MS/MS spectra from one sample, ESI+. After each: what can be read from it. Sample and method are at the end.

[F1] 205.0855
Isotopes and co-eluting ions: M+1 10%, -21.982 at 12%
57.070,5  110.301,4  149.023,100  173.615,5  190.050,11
Mass differences fit C4H8 to 149.023. Fragments: 149.023 C8H5O3+, 57.070 C4H9+. The ion is C12H13O3+. Estimated probability 1.00. Retention time: 1662 s. Energy setting: 35.
Possible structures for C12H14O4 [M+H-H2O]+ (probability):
- Monobutyl phthalate, CCCCOC(=O)c1ccccc1C(=O)O, p=27%
- none of these, p=73%

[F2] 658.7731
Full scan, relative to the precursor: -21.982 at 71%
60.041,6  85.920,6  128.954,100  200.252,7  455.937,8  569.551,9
Likely inorganic or metal-containing ion. Estimated probability 0.65. Retention time: 1672 s. Energy setting: 35.

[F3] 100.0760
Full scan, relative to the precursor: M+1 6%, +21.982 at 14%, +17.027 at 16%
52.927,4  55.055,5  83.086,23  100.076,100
Mass differences fit CH3NO to 55.055. Tentative composition C5H10NO+. Possibly formed in the source. Retention time: 1672 s. Energy setting: 35.

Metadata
Organism or sample type: Mus musculus
Acquired on: Thermo Q Exactive Orbitrap
Preparation in this study: Tissue homogenized in cold 80% methanol, dried, reconstituted in 50% acetonitrile; HILIC (ZIC-pHILIC) on Vanquish UHPLC with Q Exactive, polarity switching, 13C-glucose tracing.
Study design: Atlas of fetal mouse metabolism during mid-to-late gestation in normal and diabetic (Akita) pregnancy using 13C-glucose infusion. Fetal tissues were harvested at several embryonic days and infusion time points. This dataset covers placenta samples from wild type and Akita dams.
Sample metadata: material: placenta; genotype: wild type; method: HILIC, polarity switching, 13C-glucose tracing; chromatography: HILIC; SeQuant ZIC-HILIC (150 x 2.1mm,5um)
Dataset: Atlas of fetal metabolism during mid-to-late gestation and diabetic pregnancy. Dynamic Labelling experiment.
